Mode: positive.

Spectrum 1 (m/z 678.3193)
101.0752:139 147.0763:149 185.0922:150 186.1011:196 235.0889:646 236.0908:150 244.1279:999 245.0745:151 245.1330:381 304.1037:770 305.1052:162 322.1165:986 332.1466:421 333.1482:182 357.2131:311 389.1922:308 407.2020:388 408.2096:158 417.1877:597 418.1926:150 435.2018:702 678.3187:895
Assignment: Ion formula probably C29H44N9O10+. Confidence 0.61. Eluted at 78 s.
Assigned peaks: 678.3187 = precursor; 185.0922 = C8H13N2O3+; 147.0763 = C5H11N2O3+

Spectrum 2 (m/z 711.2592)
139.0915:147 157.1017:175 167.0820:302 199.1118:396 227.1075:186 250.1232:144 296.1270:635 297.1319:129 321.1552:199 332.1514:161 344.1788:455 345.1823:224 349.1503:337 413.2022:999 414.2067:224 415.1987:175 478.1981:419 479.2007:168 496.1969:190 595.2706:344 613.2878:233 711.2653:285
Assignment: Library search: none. Tentative formulas, best first: C32H43N2O16+ (92% of fragment height). Mass differences fit H3PO4 to 613.2878. Fragments with one fitting formula: 157.1017 C12H13+. Eluted at 72 s.

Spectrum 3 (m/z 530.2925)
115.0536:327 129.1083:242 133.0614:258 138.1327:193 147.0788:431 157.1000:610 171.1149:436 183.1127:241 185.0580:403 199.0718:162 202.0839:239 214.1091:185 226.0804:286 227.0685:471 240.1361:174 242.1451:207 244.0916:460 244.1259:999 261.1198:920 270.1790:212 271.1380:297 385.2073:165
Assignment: C22H40N7O8+; most likely C22H39N7O8 as [M+H]+. No structure assigned. A better scan would help confirm this. Confidence 0.91. Eluted at 68 s.
Assigned peaks: 270.1790 = C8H24N5O5+; 261.1198 = C9H17N4O5+; 244.1259 = C5H18N5O6+; 242.1451 = C6H20N5O5+; 227.0685 = C10H7N6O+; 185.0580 = C8H5N6+; 183.1127 = C9H15N2O2+; 157.1000 = C12H13+; 133.0614 = C4H9N2O3+; 115.0536 = C9H7+

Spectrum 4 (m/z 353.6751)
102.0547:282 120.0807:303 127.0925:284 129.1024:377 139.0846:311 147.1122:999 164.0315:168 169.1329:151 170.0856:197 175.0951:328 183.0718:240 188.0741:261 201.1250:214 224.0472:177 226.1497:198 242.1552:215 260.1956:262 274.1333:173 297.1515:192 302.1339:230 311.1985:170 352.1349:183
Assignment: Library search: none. Formula: undetermined. Fragments with one fitting formula: 147.1122 C6H15N2O2+, 120.0807 C8H10N+, 102.0547 C4H8NO2+. Often a marker: 120.0807 (phenylalanine immonium); isomers are possible. Eluted at 77 s.

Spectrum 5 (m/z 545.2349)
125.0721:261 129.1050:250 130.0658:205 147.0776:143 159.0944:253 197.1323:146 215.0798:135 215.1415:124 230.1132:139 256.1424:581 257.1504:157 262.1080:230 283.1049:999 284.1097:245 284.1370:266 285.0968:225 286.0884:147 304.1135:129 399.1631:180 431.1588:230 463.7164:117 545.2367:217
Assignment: Ion formula probably C25H33N6O8+. Confidence 0.60. Eluted at 88 s.
Assigned peaks: 545.2367 = precursor; 431.1588 = C20H23N4O7+ loss of C5H10N2O; 399.1631 = C15H23N6O7+ loss of C10H10O; 286.0884 = C19H12NO2+; 283.1049 = C11H15N4O5+; 230.1132 = C9H16N3O4+; 197.1323 = C15H17+; 147.0776 = C5H11N2O3+; 130.0658 = C9H8N+; 125.0721 = C6H9N2O+

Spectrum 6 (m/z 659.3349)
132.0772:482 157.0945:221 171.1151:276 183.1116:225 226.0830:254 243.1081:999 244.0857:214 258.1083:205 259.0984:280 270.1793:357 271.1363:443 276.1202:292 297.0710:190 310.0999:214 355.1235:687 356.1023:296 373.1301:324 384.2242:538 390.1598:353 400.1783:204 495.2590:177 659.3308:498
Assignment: Ion formula probably C27H47N8O11+. A better scan would help confirm this. Confidence 0.72. Eluted at 93 s.
Chance of each structure for C27H46N8O11 [M+H]+: CCC(C)C(N)C(=O)NCC(=O)NC(C(=O)NC(CC(N)=O)C(=O)NC(CCC(N)=O)C(=O)NC(CCC(=O)O)C(=O)O)C(C)C (in silico) (10%); none of these (90%)
Assigned peaks: 659.3308 = precursor; 373.1301 = C9H21N6O10+; 271.1363 = C6H19N6O6+; 244.0857 = C16H10N3+; 132.0772 = C4H10N3O2+

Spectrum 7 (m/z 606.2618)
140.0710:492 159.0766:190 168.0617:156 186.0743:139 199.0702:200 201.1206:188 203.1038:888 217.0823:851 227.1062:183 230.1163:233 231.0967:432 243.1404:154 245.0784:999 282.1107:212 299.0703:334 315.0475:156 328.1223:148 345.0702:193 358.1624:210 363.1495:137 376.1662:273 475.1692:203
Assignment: C24H40N5O13+; most likely C24H39N5O13 as [M+H]+. No structure assigned. A better scan would help confirm this. Confidence 0.88. Eluted at 88 s.
Assigned peaks: 376.1662 = C10H26N5O10+; 358.1624 = C15H24N3O7+; 345.0702 = C11H13N4O9+; 245.0784 = C9H13N2O6+; 231.0967 = C9H15N2O5+; 227.1062 = C15H15O2+; 217.0823 = C8H13N2O5+; 203.1038 = C8H15N2O4+; 168.0617 = C3H10N3O5+; 159.0766 = C6H11N2O3+; 140.0710 = C7H10NO2+

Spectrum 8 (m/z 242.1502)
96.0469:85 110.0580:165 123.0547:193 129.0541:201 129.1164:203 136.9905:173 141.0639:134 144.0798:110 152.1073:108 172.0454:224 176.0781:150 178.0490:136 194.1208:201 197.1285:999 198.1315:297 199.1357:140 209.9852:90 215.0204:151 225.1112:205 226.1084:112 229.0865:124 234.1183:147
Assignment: Ion formula probably C11H20N3O3+. A better scan would help confirm this. Much of the strong signal is not assigned to this ion. Eluted at 68 s.

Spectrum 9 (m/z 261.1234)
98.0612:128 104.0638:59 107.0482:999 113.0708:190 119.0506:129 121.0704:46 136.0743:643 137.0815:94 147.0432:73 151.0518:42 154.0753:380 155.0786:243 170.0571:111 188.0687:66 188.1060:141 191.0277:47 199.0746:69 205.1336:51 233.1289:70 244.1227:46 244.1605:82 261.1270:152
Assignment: Likely cyclo(tyrosyl-prolyl), O=C1NC(Cc2ccc(O)cc2)C(=O)N2CCCC12 or a close isomer (C14H16N2O3, [M+H]+). Class: Carboxylic acids and derivatives. A better scan would help confirm this. Confidence 0.85. Eluted at 81 s.
Chance of each structure for C14H16N2O3 [M+H]+: cyclo(tyrosyl-prolyl), O=C1NC(Cc2ccc(O)cc2)C(=O)N2CCCC12 (85%); none of these (15%)
Assigned peaks: 233.1289 = C13H17N2O2+ loss of CO; 205.1336 = C12H17N2O+ loss of C2O2; 199.0746 = C13H11O2+ loss of CH6N2O; 188.1060 = C12H14NO+ loss of C2H3NO2; 147.0432 = C9H7O2+ loss of C5H10N2O; 119.0506 = C8H7O+ loss of C6H10N2O2; 113.0708 = C5H9N2O+ loss of C9H8O2; 107.0482 = C7H7O+ loss of C7H10N2O2; 98.0612 = C5H8NO+ loss of C9H9NO2

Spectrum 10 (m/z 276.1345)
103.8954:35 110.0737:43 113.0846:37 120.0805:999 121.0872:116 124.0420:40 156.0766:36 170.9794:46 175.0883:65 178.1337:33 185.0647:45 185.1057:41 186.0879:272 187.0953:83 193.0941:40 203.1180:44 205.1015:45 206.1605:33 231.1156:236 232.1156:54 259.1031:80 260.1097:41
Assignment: Tentatively Cyclo(S-Phe-S-Gln), NC(=O)CCC1NC(=O)C(Cc2ccccc2)NC1=O or a related isomer (C14H17N3O3, [M+H]+). Class: Carboxylic acids and derivatives. Confidence 0.62. Eluted at 69 s.
Chance of each structure for C14H17N3O3 [M+H]+: Cyclo(S-Phe-S-Gln), NC(=O)CCC1NC(=O)C(Cc2ccccc2)NC1=O (62%); none of these (38%)
Assigned peaks: 203.1180 = C12H15N2O+ loss of C2H3NO2; 186.0879 = C7H12N3O3+ loss of C7H6; 121.0872 = C5H13O3+ loss of C9H5N3; 120.0805 = C8H10N+ loss of C6H8N2O3

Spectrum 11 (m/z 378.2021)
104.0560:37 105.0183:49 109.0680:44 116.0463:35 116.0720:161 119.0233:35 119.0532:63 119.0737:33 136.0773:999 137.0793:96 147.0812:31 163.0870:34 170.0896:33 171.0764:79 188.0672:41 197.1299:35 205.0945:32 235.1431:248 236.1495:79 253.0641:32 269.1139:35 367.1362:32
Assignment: Ion formula C19H28N3O5+; adduct and structure open. Much of the strong signal is not assigned to this ion. Eluted at 94 s.

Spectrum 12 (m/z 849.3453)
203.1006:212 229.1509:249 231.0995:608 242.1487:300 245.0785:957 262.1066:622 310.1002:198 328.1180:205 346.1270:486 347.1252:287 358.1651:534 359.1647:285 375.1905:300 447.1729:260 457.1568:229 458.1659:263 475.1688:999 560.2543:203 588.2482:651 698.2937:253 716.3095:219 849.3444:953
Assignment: Ion formula probably C33H53N8O18+. Confidence 0.67. Eluted at 79 s.

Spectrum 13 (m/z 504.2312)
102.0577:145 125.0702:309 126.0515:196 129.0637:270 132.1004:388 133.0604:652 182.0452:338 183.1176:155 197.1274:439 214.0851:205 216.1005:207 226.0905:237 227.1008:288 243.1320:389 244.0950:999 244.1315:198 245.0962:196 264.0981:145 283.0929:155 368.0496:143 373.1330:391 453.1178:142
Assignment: Ion formula probably C20H34N5O10+. This spectrum alone may not be enough to confirm it. Confidence 0.63. Eluted at 75 s.
Assigned peaks: 373.1330 = C14H21N4O8+ loss of C6H13NO2; 283.0929 = C12H15N2O6+; 264.0981 = C12H14N3O4+; 243.1320 = C6H19N4O6+; 183.1176 = C14H15+; 133.0604 = C4H9N2O3+; 125.0702 = C6H9N2O+

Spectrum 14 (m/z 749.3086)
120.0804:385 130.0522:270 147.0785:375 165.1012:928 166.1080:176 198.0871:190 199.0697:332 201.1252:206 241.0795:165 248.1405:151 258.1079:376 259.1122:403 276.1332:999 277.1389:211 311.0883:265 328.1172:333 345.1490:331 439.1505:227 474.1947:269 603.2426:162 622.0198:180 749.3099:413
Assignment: Ion formula probably C32H45N8O13+. Confidence 0.59. Eluted at 76 s.
Chance of each structure for C32H44N8O13 [M+H]+: C=C(NC(=O)C(CCC(N)=O)NC(=O)C(N)Cc1ccccc1)C(=O)NC(CCC(=O)O)C(=O)NC(CCC(=O)O)C(=O)NC(CCC(N)=O)C(=O)O (in silico) (12%); none of these (88%)
Assigned peaks: 749.3099 = precursor; 248.1405 = C13H18N3O2+; 201.1252 = C9H17N2O3+; 198.0871 = C8H12N3O3+; 120.0804 = C8H10N+

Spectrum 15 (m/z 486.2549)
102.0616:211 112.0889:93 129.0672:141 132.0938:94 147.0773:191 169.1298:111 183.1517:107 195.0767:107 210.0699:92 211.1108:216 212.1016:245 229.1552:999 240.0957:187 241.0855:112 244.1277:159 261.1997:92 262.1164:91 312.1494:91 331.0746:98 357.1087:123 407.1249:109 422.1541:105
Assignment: C21H36N5O8+; most likely C21H35N5O8 as [M+H]+. No structure assigned. A better scan would help confirm this. Confidence 0.92. Eluted at 82 s.
Assigned peaks: 312.1494 = C9H22N5O7+ loss of C12H14O; 244.1277 = C10H18N3O4+; 241.0855 = C15H13O3+; 229.1552 = C11H21N2O3+; 212.1016 = C9H14N3O3+; 211.1108 = C15H15O+; 195.0767 = C9H11N2O3+; 147.0773 = C5H11N2O3+; 129.0672 = C5H9N2O2+

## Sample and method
Source: Vibrio mediterranei
Acquired on: maXis
Treatment: monoculture
Setting: 28 °C
Material: bacterial culture
Method: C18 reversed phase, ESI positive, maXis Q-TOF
Study: Metabolomes from O. patagonica - V. mediterranei - V. coralliilyticus co-cultures
Tags: Coral, vibrio, Coral bleaching
MassIVE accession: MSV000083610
